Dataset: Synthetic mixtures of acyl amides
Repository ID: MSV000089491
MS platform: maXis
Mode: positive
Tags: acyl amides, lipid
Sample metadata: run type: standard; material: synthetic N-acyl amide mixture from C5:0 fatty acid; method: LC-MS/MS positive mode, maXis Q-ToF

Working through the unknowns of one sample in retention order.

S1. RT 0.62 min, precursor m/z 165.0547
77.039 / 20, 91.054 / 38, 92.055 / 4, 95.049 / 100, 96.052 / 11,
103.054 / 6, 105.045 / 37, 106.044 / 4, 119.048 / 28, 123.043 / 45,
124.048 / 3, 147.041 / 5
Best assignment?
Ion formula probably C9H9O3+. This ion alone may not settle the call.
Peak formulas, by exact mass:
103.054 C8H7+
95.049 C6H7O+
91.054 C7H7+
77.039 C6H5+

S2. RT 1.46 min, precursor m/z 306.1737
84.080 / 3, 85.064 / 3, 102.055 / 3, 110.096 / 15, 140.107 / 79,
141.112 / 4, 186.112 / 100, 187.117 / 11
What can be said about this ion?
Tentative formulas, best first: C14H28NO4S+ 0.84. The first would be C14H27NO4S as [M+H]+. Assuming C14H28NO4S+: fragments: 186.112 C9H16NO3+, 140.107 C8H14NO+, 110.096 C7H12N+. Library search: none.

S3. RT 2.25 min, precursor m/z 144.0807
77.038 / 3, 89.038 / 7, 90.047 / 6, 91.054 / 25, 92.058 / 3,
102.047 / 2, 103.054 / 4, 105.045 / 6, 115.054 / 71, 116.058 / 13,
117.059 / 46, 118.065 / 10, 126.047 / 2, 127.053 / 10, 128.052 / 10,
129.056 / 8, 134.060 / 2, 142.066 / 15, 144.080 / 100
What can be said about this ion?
Composition C10H10N+; not identified further.

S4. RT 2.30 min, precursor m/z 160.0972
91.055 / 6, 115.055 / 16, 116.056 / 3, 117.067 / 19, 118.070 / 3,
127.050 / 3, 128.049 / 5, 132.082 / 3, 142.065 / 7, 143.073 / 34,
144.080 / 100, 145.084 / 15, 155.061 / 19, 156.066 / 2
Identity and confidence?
Composition C7H14NO3+; not identified further. Some main peaks are unassigned, so the spectrum may be mixed.

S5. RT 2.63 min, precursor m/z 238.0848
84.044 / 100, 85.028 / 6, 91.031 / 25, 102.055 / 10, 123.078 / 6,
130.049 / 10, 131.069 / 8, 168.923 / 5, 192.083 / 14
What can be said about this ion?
Ion C9H17ClNO4+, likely [M+H]+ of C9H16ClNO4; structure open.
Peak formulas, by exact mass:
131.069 C6H11O3+
130.049 C5H8NO3+
102.055 C4H8NO2+
91.031 C4H8Cl+
85.028 C4H5O2+
84.044 C4H6NO+
Possible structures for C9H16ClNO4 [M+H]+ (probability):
NC(CCC(=O)OCCCCCl)C(=O)O (in silico), p=0.19
something else, p=0.81

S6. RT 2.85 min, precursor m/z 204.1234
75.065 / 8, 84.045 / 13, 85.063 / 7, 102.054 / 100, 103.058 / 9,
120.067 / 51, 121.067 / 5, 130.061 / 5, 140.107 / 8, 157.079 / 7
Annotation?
Ion formula probably C9H18NO4+. The call may need more than this one scan.
Peak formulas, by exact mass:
140.107 C8H14NO+
102.054 C4H8NO2+
84.045 C4H6NO+

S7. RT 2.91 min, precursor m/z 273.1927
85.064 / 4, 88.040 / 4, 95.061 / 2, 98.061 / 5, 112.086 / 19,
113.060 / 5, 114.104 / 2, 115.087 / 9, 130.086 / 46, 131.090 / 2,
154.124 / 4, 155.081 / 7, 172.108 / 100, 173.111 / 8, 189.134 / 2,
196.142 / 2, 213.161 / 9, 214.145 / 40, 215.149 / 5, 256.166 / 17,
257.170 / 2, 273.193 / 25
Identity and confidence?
Tentatively CCCCC(=O)NC(CCCN=C(N)N)C(=O)OC or a related isomer (C12H24N4O3, [M+H]+).
Peak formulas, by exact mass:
273.193 C12H25N4O3+ precursor
256.166 C12H22N3O3+
213.161 C11H21N2O2+
172.108 C7H14N3O2+
155.081 C7H11N2O2+
130.086 C6H12NO2+
115.087 C5H11N2O+
113.060 C6H9O2+
112.086 C5H10N3+
98.061 C5H8NO+
88.040 C3H6NO2+
85.064 C5H9O+
Possible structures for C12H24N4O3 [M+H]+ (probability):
CCCCC(=O)NC(CCCN=C(N)N)C(=O)OC, p=0.28
something else, p=0.72

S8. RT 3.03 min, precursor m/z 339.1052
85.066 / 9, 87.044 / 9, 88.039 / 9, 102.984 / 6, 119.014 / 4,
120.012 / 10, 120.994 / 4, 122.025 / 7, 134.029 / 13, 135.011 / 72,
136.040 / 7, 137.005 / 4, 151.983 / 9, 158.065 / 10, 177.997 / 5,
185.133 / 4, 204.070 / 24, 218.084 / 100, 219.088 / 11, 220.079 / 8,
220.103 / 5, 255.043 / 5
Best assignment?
Ion formula probably C12H23N2O5S2+.
Peak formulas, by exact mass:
218.084 C9H16NO3S+
204.070 C8H14NO3S+
151.983 C3H6NO2S2+
136.040 C7H6NO2+
135.011 C4H7O3S+
88.039 C3H6NO2+
87.044 C4H7O2+
85.066 C5H9O+
Possible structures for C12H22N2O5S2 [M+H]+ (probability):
CCCCCC(=O)NC(CSSCC(N)C(=O)O)C(=O)O, p=0.28
something else, p=0.72

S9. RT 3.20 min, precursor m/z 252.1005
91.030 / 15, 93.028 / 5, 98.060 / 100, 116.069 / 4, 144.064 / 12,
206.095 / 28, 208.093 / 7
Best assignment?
Mass differences fit CH2O2 to 206.095. By mass alone: 98.060 C5H8NO+. No formula scored well. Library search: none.

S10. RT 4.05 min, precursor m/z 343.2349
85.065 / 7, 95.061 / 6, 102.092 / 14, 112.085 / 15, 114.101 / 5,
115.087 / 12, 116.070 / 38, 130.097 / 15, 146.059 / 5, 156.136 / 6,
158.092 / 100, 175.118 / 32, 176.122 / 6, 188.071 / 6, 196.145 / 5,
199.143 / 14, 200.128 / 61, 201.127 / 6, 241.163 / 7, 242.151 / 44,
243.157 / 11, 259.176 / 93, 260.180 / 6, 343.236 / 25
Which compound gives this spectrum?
Ion C16H31N4O4+, likely [M+H]+ of C16H30N4O4; structure open.
Peak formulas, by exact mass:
343.236 C16H31N4O4+ precursor
259.176 C11H23N4O3+
201.127 C14H17O+
200.128 C10H18NO3+
199.143 C10H19N2O2+
196.145 C10H18N3O+
188.071 C11H10NO2+
175.118 C6H15N4O2+
158.092 C6H12N3O2+
146.059 C9H8NO+
130.097 C5H12N3O+
116.070 C5H10NO2+
115.087 C5H11N2O+
102.092 C5H12NO+
95.061 C5H7N2+
85.065 C5H9O+

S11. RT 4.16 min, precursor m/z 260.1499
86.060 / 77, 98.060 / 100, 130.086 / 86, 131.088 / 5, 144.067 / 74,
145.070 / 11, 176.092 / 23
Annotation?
Ion C12H22NO5+, likely [M+H]+ of C12H21NO5; structure open.
Peak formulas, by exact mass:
176.092 C7H14NO4+
130.086 C6H12NO2+
98.060 C5H8NO+
86.060 C4H8NO+

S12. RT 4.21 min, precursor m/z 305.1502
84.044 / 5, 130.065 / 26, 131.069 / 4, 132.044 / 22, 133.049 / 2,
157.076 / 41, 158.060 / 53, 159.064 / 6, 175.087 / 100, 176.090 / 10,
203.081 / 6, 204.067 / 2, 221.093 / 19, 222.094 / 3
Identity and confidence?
Ion C16H21N2O4+, likely [M+H]+ of C16H20N2O4; structure open.
Peak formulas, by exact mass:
203.081 C11H11N2O2+
175.087 C10H11N2O+
158.060 C10H8NO+
157.076 C10H9N2+
132.044 C8H6NO+
130.065 C9H8N+
84.044 C4H6NO+

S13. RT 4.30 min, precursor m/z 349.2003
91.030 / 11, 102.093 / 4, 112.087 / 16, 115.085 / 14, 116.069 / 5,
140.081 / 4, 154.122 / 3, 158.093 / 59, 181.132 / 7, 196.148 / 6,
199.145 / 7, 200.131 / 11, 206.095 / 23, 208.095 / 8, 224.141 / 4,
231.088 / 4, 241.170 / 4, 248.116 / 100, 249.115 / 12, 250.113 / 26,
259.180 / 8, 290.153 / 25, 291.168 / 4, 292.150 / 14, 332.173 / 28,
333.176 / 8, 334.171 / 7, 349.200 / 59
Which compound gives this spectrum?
Mass differences fit NH3 to 332.173. By mass alone: 158.093 C6H12N3O2+, 112.087 C5H10N3+. Tentative formulas, best first: C15H30ClN4O3+ 0.08. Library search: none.

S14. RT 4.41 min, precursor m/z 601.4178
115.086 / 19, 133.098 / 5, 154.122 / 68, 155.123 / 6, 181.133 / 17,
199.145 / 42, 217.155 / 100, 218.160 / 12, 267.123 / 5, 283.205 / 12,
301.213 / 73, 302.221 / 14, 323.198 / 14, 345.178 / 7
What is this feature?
Ion formula probably C30H57N4O8+. This ion alone may not settle the call.
Peak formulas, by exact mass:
323.198 C17H27N2O4+
267.123 C14H19O5+
217.155 C10H21N2O3+
199.145 C10H19N2O2+
181.133 C10H17N2O+
154.122 C9H16NO+
133.098 C5H13N2O2+
115.086 C5H11N2O+

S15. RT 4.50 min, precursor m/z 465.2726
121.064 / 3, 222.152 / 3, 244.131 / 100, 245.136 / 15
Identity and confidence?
Ion formula probably C26H38N2NaO4+.
Peak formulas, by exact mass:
244.131 C13H19NNaO2+

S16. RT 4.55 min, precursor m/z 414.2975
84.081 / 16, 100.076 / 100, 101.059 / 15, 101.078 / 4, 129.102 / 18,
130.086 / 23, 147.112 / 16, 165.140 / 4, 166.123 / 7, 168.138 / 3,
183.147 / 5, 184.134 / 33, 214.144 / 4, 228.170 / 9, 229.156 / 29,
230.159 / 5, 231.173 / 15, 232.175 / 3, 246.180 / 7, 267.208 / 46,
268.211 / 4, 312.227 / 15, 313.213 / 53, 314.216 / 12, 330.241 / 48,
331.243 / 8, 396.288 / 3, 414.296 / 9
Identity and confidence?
Tentative formulas, best first: C19H45NO6P+ 0.51; C21H40N3O5+ 0.19. Assuming C19H45NO6P+: assigned ions: 313.213 C14H34O5P+, 267.208 C13H32O3P+, 184.134 C10H18NO2+, 166.123 C10H16NO+, 130.086 C6H12NO2+, 101.059 C5H9O2+, 100.076 C5H10NO+, 84.081 C5H10N+. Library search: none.

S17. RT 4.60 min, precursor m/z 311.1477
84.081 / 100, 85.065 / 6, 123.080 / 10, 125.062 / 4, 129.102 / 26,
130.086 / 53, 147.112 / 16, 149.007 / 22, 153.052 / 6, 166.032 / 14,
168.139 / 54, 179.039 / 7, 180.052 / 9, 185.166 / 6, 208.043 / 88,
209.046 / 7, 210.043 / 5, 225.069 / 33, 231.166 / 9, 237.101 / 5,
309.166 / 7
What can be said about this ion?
By mass alone: 168.139 C10H18NO+, 130.086 C6H12NO2+, 123.080 C8H11O+, 85.065 C5H9O+, 84.081 C5H10N+. Often a marker: 84.081 (lysine or pipecolate immonium); isomers are possible. No formula scored well. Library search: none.

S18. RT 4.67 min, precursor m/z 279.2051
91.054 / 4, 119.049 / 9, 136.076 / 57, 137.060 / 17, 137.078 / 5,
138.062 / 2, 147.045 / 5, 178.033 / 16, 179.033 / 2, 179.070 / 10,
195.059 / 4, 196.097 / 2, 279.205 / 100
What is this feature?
By mass alone: 136.076 C8H10NO+, 91.054 C7H7+. Often a marker: 136.076 (tyrosine immonium); isomers are possible. No formula scored well. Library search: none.

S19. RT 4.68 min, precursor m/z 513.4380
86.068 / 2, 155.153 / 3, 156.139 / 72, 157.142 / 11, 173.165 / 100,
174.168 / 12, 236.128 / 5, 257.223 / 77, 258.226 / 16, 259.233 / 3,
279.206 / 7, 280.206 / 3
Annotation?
The ion at 257.223 would be the monomer if this is a proton-bound dimer. Tentative formulas, best first: C28H57N4O4+ 0.54. The first would be C28H56N4O4 as [M+H]+. Assuming C28H57N4O4+: peaks explained: 279.206 C16H27N2O2+, 257.223 C14H29N2O2+, 236.128 C13H18NO3+, 173.165 C9H21N2O+, 156.139 C9H18NO+. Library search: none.
